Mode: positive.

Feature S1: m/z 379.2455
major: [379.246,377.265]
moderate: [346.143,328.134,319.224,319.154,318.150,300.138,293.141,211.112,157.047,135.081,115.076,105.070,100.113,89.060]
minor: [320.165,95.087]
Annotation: The ion is C20H36NaO5+. This ion alone may not settle the call. tR 763 s.

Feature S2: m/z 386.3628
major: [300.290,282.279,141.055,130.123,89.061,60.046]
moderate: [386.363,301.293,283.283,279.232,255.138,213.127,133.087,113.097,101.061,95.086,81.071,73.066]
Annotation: Probably Cer 23:0;O2, C23H47NO3, as [M+H]+. Estimated probability 0.76. tR 764 s.
Annotated peaks: 60.046 C2H6NO+; 73.066 C4H9O+; 81.071 C6H9+; 95.086 C7H11+; 101.061 C5H9O2+; 113.097 C7H13O+; 130.123 C7H16NO+; 282.279 C18H36NO+; 300.290 C18H38NO2+ (C5H10O lost); 386.363 C23H48NO3+ (precursor)

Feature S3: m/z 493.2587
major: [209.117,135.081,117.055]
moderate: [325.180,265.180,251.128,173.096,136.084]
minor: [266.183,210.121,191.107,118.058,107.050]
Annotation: C30H37O6+; most likely C30H36O6 as [M+H]+. No structure assigned. Estimated probability 0.88. tR 764 s.
Chance of each structure for C30H36O6 [M+H]+: C=C(C)c1ccc(OCC(O)COc2ccc(C(C)(C)c3ccc(OCC(O)CO)cc3)cc2)cc1 (in silico), p=0.18; not listed, p=0.82
Annotated peaks: 117.055 C5H9O3+; 135.081 C9H11O+; 173.096 C12H13O+; 191.107 C12H15O2+; 209.117 C12H17O3+; 251.128 C14H19O4+; 265.180 C16H25O3+; 325.180 C21H25O3+

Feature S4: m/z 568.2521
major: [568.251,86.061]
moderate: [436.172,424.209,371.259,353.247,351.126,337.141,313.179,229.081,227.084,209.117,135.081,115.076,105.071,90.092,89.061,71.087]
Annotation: Best ion formula, uncertain: C29H39NNaO9+. This ion alone may not settle the call. Estimated probability 0.66. tR 765 s.
Annotated peaks: 71.087 C5H11+; 86.061 C4H8NO+; 89.061 C4H9O2+; 90.092 C4H12NO+; 105.071 C8H9+; 115.076 C6H11O2+; 135.081 C9H11O+; 209.117 C12H17O3+; 313.179 C18H26NaO3+; 337.141 C19H22NaO4+; 353.247 C22H34NaO2+; 436.172 C20H29NaO9+•; 568.251 C29H39NNaO9+ (precursor)

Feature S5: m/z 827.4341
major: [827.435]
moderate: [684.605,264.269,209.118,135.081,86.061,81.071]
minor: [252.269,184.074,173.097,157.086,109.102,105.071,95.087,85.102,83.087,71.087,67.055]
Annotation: Low-mass fragments fit 135.081 C9H11O+, 109.102 C8H13+, 105.071 C8H9+, 86.061 C4H8NO+, 85.102 C6H13+, 81.071 C6H9+, 67.055 C5H7+. Formula: undetermined. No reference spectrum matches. tR 765 s.

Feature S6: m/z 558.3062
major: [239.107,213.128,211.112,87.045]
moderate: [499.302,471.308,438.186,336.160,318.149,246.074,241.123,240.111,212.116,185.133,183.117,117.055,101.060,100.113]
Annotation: Best ion formula, uncertain: C31H44NO8+. Estimated probability 0.61. tR 765 s.
Annotated peaks: 87.045 C4H7O2+; 100.113 C6H14N+; 101.060 C5H9O2+; 117.055 C5H9O3+; 183.117 C14H15+; 185.133 C14H17+; 211.112 C15H15O+; 213.128 C15H17O+; 239.107 C16H15O2+; 241.123 C16H17O2+; 246.074 C10H14O7+•; 336.160 C21H22NO3+

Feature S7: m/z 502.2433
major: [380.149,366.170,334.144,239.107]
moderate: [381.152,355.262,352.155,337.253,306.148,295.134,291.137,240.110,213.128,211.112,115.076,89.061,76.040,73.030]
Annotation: Low-mass fragments fit 115.076 C6H11O2+, 89.061 C4H9O2+. Formula: undetermined. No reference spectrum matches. tR 765 s.

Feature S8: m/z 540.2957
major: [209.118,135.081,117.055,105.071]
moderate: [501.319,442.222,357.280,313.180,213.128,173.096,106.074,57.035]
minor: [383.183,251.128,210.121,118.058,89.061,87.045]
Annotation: Best ion formula, uncertain: C31H42NO7+. Estimated probability 0.59. tR 766 s.
Annotated peaks: 57.035 C3H5O+; 87.045 C4H7O2+; 105.071 C8H9+; 117.055 C5H9O3+; 135.081 C9H11O+; 173.096 C12H13O+; 209.118 C12H17O3+; 213.128 C15H17O+; 251.128 C14H19O4+; 313.180 C20H25O3+; 357.280 C24H37O2+

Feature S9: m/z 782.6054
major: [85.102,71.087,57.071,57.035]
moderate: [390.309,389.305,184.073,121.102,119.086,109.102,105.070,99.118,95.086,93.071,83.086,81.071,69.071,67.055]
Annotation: Best ion formula, uncertain: C45H85NO7P+. Class: Glycerophospholipids. Estimated probability 0.78. tR 766 s.
Annotated peaks: 57.035 C3H5O+; 57.071 C4H9+; 67.055 C5H7+; 69.071 C5H9+; 71.087 C5H11+; 81.071 C6H9+; 83.086 C6H11+; 85.102 C6H13+; 93.071 C7H9+; 95.086 C7H11+; 99.118 C7H15+; 105.070 C8H9+; 109.102 C8H13+; 119.086 C9H11+; 121.102 C9H13+; 184.073 C5H15NO4P+; 389.305 C25H41O3+

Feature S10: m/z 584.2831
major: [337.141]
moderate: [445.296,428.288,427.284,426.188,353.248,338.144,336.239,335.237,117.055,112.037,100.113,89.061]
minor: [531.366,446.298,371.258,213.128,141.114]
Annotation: Low-mass fragments fit 117.055 C5H9O3+, 100.113 C6H14N+, 89.061 C4H9O2+. Formula: undetermined. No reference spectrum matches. tR 766 s.

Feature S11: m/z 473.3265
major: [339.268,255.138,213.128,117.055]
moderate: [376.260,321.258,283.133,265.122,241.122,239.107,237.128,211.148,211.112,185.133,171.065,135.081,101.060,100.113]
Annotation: Low-mass fragments fit 135.081 C9H11O+, 117.055 C5H9O3+, 101.060 C5H9O2+, 100.113 C6H14N+. Formula: undetermined. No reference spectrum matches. tR 768 s.

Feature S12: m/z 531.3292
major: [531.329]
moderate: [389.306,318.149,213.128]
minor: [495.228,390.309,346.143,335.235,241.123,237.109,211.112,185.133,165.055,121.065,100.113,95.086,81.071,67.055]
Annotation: C29H48NaO7+; most likely C29H48O7 as [M+Na]+. No structure assigned. Estimated probability 0.74. tR 768 s.
Annotated peaks: 67.055 C5H7+; 81.071 C6H9+; 95.086 C7H11+; 121.065 C8H9O+; 165.055 C9H9O3+; 185.133 C14H17+; 211.112 C15H15O+; 213.128 C15H17O+; 241.123 C16H17O2+; 335.235 C22H32NaO+; 531.329 C29H48NaO7+ (precursor)

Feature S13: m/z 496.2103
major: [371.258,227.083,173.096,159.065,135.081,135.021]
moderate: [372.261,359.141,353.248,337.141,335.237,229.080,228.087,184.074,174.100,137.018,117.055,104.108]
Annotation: Tentatively CC(=O)OCC(COc1ccc(C(C)(C)c2ccc(OCC(O)CCl)cc2)cc1)OC(C)=O or a related isomer (C25H31ClO7, [M+NH4]+). Class: Benzene and substituted derivatives. Estimated probability 0.52. tR 768 s.
Chance of each structure for C25H31ClO7 [M+NH4]+: CC(=O)OCC(COc1ccc(C(C)(C)c2ccc(OCC(O)CCl)cc2)cc1)OC(C)=O, p=0.39; CC(=O)OCC(O)COc1ccc(C(C)(C)c2ccc(OCC(CCl)OC(C)=O)cc2)cc1 (in silico), p=0.03; not listed, p=0.58
Annotated peaks: 117.055 C5H9O3+; 135.021 C5H8ClO2+; 135.081 C9H11O+; 159.065 C7H11O4+; 173.096 C12H13O+; 184.074 C6H15ClNO3+; 227.083 C12H16ClO2+; 335.237 C24H31O+; 337.141 C15H26ClO6+; 353.248 C24H33O2+; 359.141 C21H24ClO3+; 371.258 C24H35O3+

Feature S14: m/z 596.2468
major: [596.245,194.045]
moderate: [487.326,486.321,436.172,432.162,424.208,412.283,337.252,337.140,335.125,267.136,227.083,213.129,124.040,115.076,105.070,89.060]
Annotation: Low-mass fragments fit 124.040 C6H6NO2+, 115.076 C6H11O2+, 105.070 C8H9+, 89.060 C4H9O2+. Formula: undetermined. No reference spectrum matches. tR 769 s.

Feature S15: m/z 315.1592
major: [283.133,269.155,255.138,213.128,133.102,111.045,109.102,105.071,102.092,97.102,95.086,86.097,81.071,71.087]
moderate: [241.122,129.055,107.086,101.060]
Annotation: Mass differences fit CH2O2 to 269.155, C2H4O2 to 255.138. Low-mass fragments fit 133.102 C10H13+, 129.055 C6H9O3+, 111.045 C6H7O2+, 109.102 C8H13+, 107.086 C8H11+, 105.071 C8H9+, 102.092 C5H12NO+, 101.060 C5H9O2+, 97.102 C7H13+, 95.086 C7H11+, 86.097 C5H12N+, 81.071 C6H9+. Formula: undetermined. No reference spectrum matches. tR 770 s.

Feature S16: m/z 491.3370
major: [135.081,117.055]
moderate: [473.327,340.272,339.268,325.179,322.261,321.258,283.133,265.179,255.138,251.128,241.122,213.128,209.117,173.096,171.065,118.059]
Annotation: Low-mass fragments fit 135.081 C9H11O+, 117.055 C5H9O3+. Formula: undetermined. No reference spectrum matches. tR 770 s.

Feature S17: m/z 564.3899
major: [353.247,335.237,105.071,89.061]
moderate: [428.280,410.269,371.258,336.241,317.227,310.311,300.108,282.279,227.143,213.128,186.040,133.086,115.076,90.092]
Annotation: Low-mass fragments fit 133.086 C6H13O3+, 115.076 C6H11O2+, 105.071 C8H9+, 90.092 C4H12NO+, 89.061 C4H9O2+. Formula: undetermined. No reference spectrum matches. tR 770 s.

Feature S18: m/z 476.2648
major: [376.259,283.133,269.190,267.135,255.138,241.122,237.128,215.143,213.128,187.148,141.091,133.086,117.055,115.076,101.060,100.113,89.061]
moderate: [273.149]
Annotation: Best ion formula, uncertain: C26H38NO7+. Estimated probability 0.65. tR 771 s.
Annotated peaks: 100.113 C6H14N+; 101.060 C5H9O2+; 115.076 C6H11O2+; 117.055 C5H9O3+; 141.091 C8H13O2+; 187.148 C14H19+; 213.128 C15H17O+; 215.143 C15H19O+; 237.128 C17H17O+; 241.122 C16H17O2+; 269.190 C19H25O+; 273.149 C17H21O3+; 283.133 C18H19O3+

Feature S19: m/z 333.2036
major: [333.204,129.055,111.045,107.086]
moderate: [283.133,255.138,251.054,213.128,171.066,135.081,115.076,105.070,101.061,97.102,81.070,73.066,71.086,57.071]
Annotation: Best ion formula, uncertain: C18H30NaO4+. This ion alone may not settle the call. Estimated probability 0.62. tR 772 s.
Annotated peaks: 57.071 C4H9+; 71.086 C5H11+; 73.066 C4H9O+; 81.070 C6H9+; 97.102 C7H13+; 101.061 C5H9O2+; 105.070 C8H9+; 107.086 C8H11+; 111.045 C6H7O2+; 115.076 C6H11O2+; 129.055 C6H9O3+; 135.081 C9H11O+; 171.066 C8H11O4+; 213.128 C15H17O+; 333.204 C18H30NaO4+ (precursor)

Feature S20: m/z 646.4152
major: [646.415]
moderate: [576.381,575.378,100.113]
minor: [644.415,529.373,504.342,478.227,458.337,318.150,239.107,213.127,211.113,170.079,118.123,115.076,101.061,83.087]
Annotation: Low-mass fragments fit 118.123 C6H16NO+, 115.076 C6H11O2+, 101.061 C5H9O2+, 100.113 C6H14N+, 83.087 C6H11+. Formula: undetermined. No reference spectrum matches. tR 772 s.

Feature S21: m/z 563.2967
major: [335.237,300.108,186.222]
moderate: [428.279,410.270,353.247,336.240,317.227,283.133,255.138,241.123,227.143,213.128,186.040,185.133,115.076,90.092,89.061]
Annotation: Low-mass fragments fit 115.076 C6H11O2+, 90.092 C4H12NO+, 89.061 C4H9O2+. Candidate ion formulas, none certain: C29H43N2O9+ (100% of fragment height). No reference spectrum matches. tR 772 s.

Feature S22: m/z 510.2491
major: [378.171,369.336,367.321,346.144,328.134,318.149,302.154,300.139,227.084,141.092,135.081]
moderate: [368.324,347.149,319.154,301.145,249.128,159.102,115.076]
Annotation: Low-mass fragments fit 141.092 C8H13O2+, 135.081 C9H11O+, 115.076 C6H11O2+. Formula: undetermined. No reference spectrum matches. tR 773 s.

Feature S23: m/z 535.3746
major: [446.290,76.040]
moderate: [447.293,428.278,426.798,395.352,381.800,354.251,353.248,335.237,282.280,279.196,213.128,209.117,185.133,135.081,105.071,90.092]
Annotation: Best ion formula, uncertain: C30H51N2O6+. Estimated probability 0.53. tR 773 s.
Annotated peaks: 76.040 C2H6NO2+; 90.092 C4H12NO+; 105.071 C8H9+; 135.081 C9H11O+; 185.133 C14H17+; 213.128 C15H17O+; 279.196 C17H27O3+; 282.280 C18H36NO+; 395.352 C25H47O3+; 446.290 C26H40NO5+ (C4H11NO lost)

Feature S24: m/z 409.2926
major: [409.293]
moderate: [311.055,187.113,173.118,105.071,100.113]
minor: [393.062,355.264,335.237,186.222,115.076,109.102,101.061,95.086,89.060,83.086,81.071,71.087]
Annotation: Low-mass fragments fit 173.118 C9H17O3+, 115.076 C6H11O2+, 109.102 C8H13+, 105.071 C8H9+, 101.061 C5H9O2+, 100.113 C6H14N+, 95.086 C7H11+, 89.060 C4H9O2+, 83.086 C6H11+, 81.071 C6H9+. Formula: undetermined. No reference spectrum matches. tR 773 s.

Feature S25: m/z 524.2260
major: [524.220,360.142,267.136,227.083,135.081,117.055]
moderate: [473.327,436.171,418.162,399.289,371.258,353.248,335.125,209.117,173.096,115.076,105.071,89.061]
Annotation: Low-mass fragments fit 135.081 C9H11O+, 117.055 C5H9O3+, 115.076 C6H11O2+, 105.071 C8H9+, 89.061 C4H9O2+. Formula: undetermined. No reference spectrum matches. tR 774 s.

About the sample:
Sample origin: Fusarium fujikuroi
MS platform: Q Exactive
Sample metadata: material: culture extract; treatment: conditioned medium of R. solanacearum ΔrmyA mutant (no ralsolamycin); medium: low-nitrogen ICI medium (6 mM NH4NO3)
Dataset: Fusarium
Keywords: Co-Culture 10% ICI 100% ICI
Accession: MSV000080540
